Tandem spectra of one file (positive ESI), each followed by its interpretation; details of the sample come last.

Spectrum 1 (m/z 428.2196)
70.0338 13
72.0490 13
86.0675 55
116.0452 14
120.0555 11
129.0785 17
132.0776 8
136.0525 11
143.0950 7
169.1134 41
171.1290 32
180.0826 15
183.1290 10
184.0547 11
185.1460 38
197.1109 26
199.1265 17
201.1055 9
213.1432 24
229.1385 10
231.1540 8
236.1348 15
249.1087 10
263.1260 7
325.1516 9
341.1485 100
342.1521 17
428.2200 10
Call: Small ions: 120.0555 C6H6N3+. No confident formula. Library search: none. Retention 2.8 min.

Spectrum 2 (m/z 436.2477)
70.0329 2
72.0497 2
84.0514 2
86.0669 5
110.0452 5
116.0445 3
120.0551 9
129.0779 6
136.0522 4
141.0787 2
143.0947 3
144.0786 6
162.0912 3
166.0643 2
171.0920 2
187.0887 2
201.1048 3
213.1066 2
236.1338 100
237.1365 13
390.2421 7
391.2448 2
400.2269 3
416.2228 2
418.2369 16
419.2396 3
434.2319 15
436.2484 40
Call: Mass differences fit H2O to 418.2369. Small ions: 120.0551 C6H6N3+. No confident formula. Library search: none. Retention 2.7 min.

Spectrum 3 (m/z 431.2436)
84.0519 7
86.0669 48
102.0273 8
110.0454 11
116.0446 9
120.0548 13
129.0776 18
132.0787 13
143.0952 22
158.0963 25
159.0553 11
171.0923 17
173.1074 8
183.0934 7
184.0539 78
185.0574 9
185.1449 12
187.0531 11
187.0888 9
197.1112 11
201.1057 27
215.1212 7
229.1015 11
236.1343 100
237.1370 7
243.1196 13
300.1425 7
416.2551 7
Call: Small ions: 173.1074 C11H13N2+, 158.0963 C11H12N+, 120.0548 C6H6N3+. No confident formula. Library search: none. Retention 2.6 min.

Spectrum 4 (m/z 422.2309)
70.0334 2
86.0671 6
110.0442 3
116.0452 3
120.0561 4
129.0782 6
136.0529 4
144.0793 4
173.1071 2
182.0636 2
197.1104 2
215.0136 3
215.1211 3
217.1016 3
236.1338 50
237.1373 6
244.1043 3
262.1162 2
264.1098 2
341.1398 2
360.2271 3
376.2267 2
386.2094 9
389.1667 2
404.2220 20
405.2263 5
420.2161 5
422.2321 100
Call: Mass differences fit 2 H2O to 386.2094. Small ions: 173.1071 C11H13N2+. No confident formula. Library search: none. Retention 2.4 min.

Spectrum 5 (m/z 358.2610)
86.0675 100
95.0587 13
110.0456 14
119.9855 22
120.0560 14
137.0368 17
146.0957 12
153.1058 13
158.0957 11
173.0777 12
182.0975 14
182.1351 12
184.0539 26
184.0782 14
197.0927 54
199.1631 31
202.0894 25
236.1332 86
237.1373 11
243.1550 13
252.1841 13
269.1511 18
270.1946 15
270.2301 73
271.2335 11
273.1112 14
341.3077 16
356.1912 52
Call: Small ions: 158.0957 C11H12N+, 146.0957 C10H12N+. No confident formula. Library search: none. Retention 3.1 min.

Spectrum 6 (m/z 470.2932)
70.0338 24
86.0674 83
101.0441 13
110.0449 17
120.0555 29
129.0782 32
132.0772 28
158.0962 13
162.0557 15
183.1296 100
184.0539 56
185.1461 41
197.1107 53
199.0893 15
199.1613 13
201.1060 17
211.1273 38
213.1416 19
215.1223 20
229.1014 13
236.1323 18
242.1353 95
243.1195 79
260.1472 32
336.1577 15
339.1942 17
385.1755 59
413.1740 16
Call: Small ions: 158.0962 C11H12N+, 120.0555 C6H6N3+. No confident formula. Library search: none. Retention 2.9 min.

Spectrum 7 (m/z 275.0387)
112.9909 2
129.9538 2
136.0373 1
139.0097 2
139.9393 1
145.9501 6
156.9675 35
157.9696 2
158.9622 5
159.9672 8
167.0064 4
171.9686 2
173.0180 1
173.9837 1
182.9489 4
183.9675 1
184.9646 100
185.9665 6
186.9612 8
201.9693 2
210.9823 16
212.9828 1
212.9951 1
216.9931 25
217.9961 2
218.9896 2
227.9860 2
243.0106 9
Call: Reads as inorganic or metal-containing ion. Retention 3.0 min.

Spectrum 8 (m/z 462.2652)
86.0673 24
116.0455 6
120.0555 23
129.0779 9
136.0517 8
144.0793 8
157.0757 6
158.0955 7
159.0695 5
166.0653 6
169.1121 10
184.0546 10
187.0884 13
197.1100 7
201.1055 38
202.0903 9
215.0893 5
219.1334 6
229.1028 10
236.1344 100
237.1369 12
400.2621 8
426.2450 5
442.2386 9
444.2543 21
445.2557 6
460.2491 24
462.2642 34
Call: Mass differences fit H2O to 444.2543. Small ions: 158.0955 C11H12N+, 157.0757 C10H9N2+, 120.0555 C6H6N3+. No confident formula. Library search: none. Retention 3.0 min.

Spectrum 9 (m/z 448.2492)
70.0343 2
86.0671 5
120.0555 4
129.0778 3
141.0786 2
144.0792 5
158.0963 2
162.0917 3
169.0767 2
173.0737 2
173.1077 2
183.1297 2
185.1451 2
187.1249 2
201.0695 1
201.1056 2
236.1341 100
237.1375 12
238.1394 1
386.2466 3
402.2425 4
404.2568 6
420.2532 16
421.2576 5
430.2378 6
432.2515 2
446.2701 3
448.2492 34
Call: Mass differences fit CO to 420.2532. Tentative formulas, best first: C20H38N3O6S+, score 0.28. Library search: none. Retention 3.0 min.

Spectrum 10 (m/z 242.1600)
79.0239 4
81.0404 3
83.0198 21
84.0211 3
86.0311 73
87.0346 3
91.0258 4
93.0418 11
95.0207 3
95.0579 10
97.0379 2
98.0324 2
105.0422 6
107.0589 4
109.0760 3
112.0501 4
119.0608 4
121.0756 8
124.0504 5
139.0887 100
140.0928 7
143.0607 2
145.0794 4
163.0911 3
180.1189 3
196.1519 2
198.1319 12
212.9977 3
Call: Small ions: 124.0504 C5H6N3O+, 121.0756 C7H9N2+. No confident formula. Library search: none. Retention 3.3 min.

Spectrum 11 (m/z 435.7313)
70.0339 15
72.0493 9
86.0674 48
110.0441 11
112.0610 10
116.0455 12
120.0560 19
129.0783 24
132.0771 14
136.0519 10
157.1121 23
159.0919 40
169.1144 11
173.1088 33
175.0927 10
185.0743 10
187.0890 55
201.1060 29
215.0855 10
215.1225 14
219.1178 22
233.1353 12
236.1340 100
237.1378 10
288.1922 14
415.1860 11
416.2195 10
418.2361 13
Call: Small ions: 159.0919 C10H11N2+. Commonly read as 159.0919 (tryptophan immonium), though other structures fit. No confident formula. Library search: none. Retention 2.6 min.

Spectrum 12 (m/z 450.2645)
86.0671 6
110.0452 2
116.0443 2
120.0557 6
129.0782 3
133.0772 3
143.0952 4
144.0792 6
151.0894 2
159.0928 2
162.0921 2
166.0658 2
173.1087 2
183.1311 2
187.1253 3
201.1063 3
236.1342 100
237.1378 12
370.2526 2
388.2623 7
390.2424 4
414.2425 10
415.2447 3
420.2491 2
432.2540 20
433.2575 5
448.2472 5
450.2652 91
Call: Mass differences fit H2O to 432.2540, 2 H2O to 414.2425. No confident formula. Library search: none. Retention 2.9 min.

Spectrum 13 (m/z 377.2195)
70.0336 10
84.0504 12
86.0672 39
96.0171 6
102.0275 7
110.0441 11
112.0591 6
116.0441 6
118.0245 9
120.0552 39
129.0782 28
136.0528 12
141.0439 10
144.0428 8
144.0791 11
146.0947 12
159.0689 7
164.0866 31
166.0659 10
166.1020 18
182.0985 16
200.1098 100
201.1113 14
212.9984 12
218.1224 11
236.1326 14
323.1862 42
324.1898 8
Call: Mass differences fit 3 H2O to 323.1862. Small ions: 166.0659 C12H8N+, 120.0552 C6H6N3+. No confident formula. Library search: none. Retention 2.5 min.

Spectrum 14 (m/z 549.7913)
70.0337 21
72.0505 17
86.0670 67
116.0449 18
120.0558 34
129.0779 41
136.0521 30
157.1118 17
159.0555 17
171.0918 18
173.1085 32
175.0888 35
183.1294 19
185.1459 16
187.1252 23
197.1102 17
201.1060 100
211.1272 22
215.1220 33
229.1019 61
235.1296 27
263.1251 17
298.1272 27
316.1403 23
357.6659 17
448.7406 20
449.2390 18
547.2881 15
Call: Small ions: 171.0918 C11H11N2+. No confident formula. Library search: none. Retention 2.7 min.

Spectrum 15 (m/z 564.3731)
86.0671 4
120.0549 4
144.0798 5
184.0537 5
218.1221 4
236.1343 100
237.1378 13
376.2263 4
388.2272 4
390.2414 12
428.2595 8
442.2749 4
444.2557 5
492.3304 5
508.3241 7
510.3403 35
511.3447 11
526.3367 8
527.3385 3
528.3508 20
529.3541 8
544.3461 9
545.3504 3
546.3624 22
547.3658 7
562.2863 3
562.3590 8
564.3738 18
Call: Mass differences fit H2O to 546.3624, 2 H2O to 528.3508, 3 H2O to 510.3403. No confident formula. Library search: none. Retention 3.1 min.

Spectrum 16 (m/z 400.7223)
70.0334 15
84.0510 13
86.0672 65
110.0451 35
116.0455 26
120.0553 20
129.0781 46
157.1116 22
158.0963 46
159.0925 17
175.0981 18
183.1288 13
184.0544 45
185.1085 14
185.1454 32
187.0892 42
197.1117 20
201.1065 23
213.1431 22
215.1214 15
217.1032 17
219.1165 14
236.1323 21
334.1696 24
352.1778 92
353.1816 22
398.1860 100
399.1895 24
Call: Small ions: 158.0963 C11H12N+, 120.0553 C6H6N3+. No confident formula. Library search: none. Retention 2.4 min.

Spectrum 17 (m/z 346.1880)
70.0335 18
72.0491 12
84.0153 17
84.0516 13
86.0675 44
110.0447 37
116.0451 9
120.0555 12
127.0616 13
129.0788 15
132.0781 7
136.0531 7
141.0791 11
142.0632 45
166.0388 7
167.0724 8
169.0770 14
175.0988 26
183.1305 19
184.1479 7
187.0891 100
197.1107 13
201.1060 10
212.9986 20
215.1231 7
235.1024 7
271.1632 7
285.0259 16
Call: Small ions: 120.0555 C6H6N3+. No confident formula. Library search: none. Retention 2.4 min.

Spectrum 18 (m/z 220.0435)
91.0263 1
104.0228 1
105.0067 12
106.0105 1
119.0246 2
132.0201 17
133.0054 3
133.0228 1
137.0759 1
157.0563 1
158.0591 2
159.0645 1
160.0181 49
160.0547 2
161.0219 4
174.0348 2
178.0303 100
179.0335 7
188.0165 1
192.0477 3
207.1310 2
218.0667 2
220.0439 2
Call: Likely calcium adduct ion: CaC13H10N+. Retention 2.5 min.

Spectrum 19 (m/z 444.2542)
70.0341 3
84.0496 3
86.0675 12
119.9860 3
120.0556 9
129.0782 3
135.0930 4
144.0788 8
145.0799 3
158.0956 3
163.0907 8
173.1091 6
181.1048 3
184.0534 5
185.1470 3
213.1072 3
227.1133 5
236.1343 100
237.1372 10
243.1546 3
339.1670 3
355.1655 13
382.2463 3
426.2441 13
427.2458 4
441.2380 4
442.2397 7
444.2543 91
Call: Mass differences fit H2O to 426.2441. Small ions: 120.0556 C6H6N3+. No confident formula. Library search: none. Retention 3.2 min.

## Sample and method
Organism or sample type: Cortinarius caperatus
Acquired on: impact HD
This injection: setting: wild collected, mushroom festival, rural; extract: methanol; material: mushroom fruiting body tissue
Study: Mount Pisgah Mushrooms 2019 Samples
